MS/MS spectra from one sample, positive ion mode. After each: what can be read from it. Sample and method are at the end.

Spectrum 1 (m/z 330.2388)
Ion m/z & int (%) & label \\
231.1709 & 6 & C11H23N2O3+ (loss of C5H9NO) \\
199.1443 & 29 & C10H19N2O2+ \\
171.1492 & 64 & C9H19N2O+ \\
86.0964 & 9 & C5H12N+ \\
72.0811 & 100 & C4H10N+ \\
70.0655 & 5 & C4H8N+ \\
ID: C16H32N3O4+; most likely C16H31N3O4 as [M+H]+. No structure assigned. Estimated probability 0.99. tR 2.5 min.
Chance of each structure for C16H31N3O4 [M+H]+: Val-Val-Leu, CC(C)CC(NC(=O)C(NC(=O)C(N)C(C)C)C(C)C)C(=O)O, p=29% | Val-Val-Ile, CCC(C)C(NC(=O)C(NC(=O)C(N)C(C)C)C(C)C)C(=O)O, p=18% | none of these, p=53%

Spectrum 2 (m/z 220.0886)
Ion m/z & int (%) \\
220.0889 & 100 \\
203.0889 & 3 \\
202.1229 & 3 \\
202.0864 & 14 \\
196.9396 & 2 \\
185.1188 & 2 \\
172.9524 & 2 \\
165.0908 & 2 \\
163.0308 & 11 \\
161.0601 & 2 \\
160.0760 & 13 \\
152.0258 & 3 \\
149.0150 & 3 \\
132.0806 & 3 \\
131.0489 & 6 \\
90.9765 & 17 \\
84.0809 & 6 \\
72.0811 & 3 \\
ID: Ion formula C13H15ClN+; adduct and structure open. Another ion of the same compound would help confirm this. tR 2.5 min.

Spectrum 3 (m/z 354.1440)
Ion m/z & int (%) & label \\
354.1455 & 56 & C19H20N3O4+ precursor \\
310.1537 & 27 & C18H20N3O2+ (loss of CO2) \\
308.8993 & 21 &  \\
293.1288 & 30 & C18H17N2O2+ (loss of CH3NO2) \\
292.1444 & 29 & C18H18N3O+ (loss of CH2O3) \\
281.1280 & 67 & C17H17N2O2+ (loss of C2H3NO2) \\
275.1176 & 36 & C18H15N2O+ (loss of CH5NO3) \\
249.1020 & 25 & C16H13N2O+ \\
225.0877 & 56 & C10H13N2O4+ \\
207.0767 & 13 & C10H11N2O3+ \\
163.0866 & 36 & C9H11N2O+ \\
152.0707 & 87 & C8H10NO2+ \\
150.0549 & 100 & C8H8NO2+ \\
130.0650 & 49 & C9H8N+ \\
118.0862 & 43 & C5H12NO2+ \\
86.0965 & 27 & C5H12N+ \\
84.0810 & 34 & C5H10N+ \\
70.0656 & 29 & C4H8N+ \\
ID: Tentatively Cc1ncc(CO)c(C2NC(C(=O)O)Cc3c2[nH]c2ccccc32)c1O (C19H19N3O4, [M+H]+). Estimated probability 0.51. tR 2.5 min.
Chance of each structure for C19H19N3O4 [M+H]+: Cc1ncc(CO)c(C2NC(C(=O)O)Cc3c2[nH]c2ccccc32)c1O, p=51% | none of these, p=49%

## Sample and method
Source: Mus musculus
Instrument: Q Exactive
Preparation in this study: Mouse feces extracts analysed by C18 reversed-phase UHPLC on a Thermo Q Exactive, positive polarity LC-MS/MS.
Sample: material: feces; genotype: Fpr1 knockout; medium: normal chow diet
Data set: SEED - Fpr1
Tags: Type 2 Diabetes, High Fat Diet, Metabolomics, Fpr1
